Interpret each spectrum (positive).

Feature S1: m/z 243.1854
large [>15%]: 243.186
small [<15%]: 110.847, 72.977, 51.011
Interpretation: Ion formula probably C16H23N2+. Another ion of the same compound would help confirm this. Retention time: 449 s.

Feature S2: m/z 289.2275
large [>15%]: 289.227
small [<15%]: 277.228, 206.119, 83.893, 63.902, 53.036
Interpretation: Ion formula probably C18H29N2O+. Retention time: 546 s.

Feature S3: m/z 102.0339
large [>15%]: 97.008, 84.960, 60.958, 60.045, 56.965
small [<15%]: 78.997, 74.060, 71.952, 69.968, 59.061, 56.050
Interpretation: Not annotated. Retention time: 199 s.

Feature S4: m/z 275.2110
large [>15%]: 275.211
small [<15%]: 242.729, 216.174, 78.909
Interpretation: Composition C17H27N2O+; not identified further. A better scan would help confirm this. Retention time: 545 s.

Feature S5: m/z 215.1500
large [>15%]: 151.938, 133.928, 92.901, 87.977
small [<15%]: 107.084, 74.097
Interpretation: Reads as inorganic or metal-containing ion. Estimated probability 0.80. Retention time: 426 s.

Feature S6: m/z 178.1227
large [>15%]: 178.122 [C11H16NO+ precursor], 122.096 [C8H12N+ (*NCCc1ccccc1)], 119.049 [C8H7O+], 105.070 [C8H9+ (*CCc1ccccc1)]
small [<15%]: 155.974, 134.096 [C9H12N+], 122.976, 121.101 [C9H13+], 110.005, 91.054 [C7H7+ benzyl/tropylium], 75.019, 58.065 [C3H8N+]
Interpretation: Likely N-Phenethylpropionamide, CCC(=O)NCCc1ccccc1 (C11H15NO, [M+H]+). Class: Benzene and substituted derivatives. Estimated probability 0.75. Retention time: 209 s.
Candidates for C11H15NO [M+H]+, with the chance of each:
- 75% N-Phenethylpropionamide, CCC(=O)NCCc1ccccc1
- 25% other

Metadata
Species: Rattus
Acquired on: Q Exactive
Preparation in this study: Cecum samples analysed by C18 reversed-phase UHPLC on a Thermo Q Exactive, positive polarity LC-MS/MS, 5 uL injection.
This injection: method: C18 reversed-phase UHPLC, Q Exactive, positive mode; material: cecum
Dataset: SEED - Rat Cecum
